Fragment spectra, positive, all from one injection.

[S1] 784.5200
[784.524, 1000] (precursor)
[219.173, 732] (C15H23O+)
[599.501, 202]
[726.506, 30] (C47H68NO5+ loss of CH2N2O)
[728.474, 17]
[184.071, 15]
[203.141, 12]
[313.275, 8]
[766.524, 8]
Best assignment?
Ion C48H70N3O6+, likely [M+H]+ of C48H69N3O6; structure open. (p = 0.72). Retention time: 5.6 min.
Ranked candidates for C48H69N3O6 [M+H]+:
  Irganox 3114, CC(C)(C)c1cc(Cn2c(=O)n(Cc3cc(C(C)(C)C)c(O)c(C(C)(C)C)c3)c(=O)n(Cc3cc(C(C)(C)C)c(O)c(C(C)(C)C)c3)c2=O)cc(C(C)(C)C)c1O 30%
  something else 70%

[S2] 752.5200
[752.522, 1000] (precursor)
[623.502, 826]
[735.490, 117] (C40H73NaO8P+ loss of NH3)
[693.445, 57] (C37H67NaO8P+ loss of C3H9N)
[572.550, 52]
[569.450, 37]
[474.391, 31]
[184.072, 26]
[407.264, 26]
[563.494, 25]
[735.540, 24]
[313.267, 23]
[262.246, 21]
[590.543, 15]
[332.295, 14]
[88.112, 10]
[311.225, 10]
[750.124, 9]
[726.531, 8]
[132.135, 8]
Annotation?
Ion C40H76NNaO8P+, likely [M+Na]+ of C40H76NO8P; structure open. Likely class: Glycerophospholipids. A better scan would help confirm this. (p = 0.81). Retention time: 5.6 min.

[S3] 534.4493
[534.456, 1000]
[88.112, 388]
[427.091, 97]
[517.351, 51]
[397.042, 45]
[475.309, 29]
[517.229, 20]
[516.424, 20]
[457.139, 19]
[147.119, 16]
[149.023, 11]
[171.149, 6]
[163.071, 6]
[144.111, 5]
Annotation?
Small ions: 88.112 C5H14N+. Candidate ion formulas, none certain: C33H60NO4+ (30% of fragment height). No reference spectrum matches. Retention time: 5.5 min.

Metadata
Sample origin: Mus musculus
This injection: time: 24 weeks of age; strain: C57BL/6; material: sciatic nerve; treatment: high-fat diet plus streptozotocin
Study: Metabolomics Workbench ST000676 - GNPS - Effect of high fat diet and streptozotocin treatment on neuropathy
